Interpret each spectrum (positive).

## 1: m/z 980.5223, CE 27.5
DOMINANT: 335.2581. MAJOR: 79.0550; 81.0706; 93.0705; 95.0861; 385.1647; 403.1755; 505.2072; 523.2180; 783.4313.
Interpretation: By mass alone: 95.0861 C7H11+, 93.0705 C7H9+, 81.0706 C6H9+, 79.0550 C6H7+.

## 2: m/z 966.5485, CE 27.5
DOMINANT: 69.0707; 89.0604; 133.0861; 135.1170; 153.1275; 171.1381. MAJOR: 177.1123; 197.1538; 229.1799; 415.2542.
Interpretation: By mass alone: 171.1381 C10H19O2+, 153.1275 C10H17O+, 135.1170 C10H15+, 133.0861 C6H13O3+, 89.0604 C4H9O2+.

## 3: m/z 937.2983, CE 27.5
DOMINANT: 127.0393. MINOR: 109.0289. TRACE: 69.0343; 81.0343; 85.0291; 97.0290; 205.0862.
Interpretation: By mass alone: 127.0393 C6H7O3+, 109.0289 C6H5O2+.

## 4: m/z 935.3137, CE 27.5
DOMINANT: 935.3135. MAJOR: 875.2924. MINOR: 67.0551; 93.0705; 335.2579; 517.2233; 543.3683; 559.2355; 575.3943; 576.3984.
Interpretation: Neutral losses: C2H4O2 to 875.2924. By mass alone: 93.0705 C7H9+.

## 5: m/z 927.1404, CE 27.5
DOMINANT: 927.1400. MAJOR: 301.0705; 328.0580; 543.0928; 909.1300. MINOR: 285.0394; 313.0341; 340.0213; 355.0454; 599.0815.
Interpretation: Neutral losses: H2O to 909.1300.

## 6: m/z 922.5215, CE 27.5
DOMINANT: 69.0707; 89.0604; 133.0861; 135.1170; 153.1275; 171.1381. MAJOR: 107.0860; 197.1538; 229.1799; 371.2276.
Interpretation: By mass alone: 171.1381 C10H19O2+, 153.1275 C10H17O+, 135.1170 C10H15+, 133.0861 C6H13O3+, 107.0860 C8H11+, 89.0604 C4H9O2+.

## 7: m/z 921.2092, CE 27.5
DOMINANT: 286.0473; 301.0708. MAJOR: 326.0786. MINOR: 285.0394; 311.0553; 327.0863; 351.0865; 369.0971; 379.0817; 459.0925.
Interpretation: Tentative composition C44H41O22+.
Annotated peaks: 285.0394 C15H9O6+; 286.0473 C15H10O6+•; 301.0708 C16H13O6+; 311.0553 C17H11O6+; 326.0786 C18H14O6+•; 327.0863 C18H15O6+; 351.0865 C20H15O6+; 369.0971 C20H17O7+; 379.0817 C21H15O7+; 459.0925 C22H19O11+

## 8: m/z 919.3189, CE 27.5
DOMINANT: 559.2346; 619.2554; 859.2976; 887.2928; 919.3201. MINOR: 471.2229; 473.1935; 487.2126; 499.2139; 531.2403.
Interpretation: Neutral losses: CH4O to 887.2928, C2H4O2 to 859.2976.
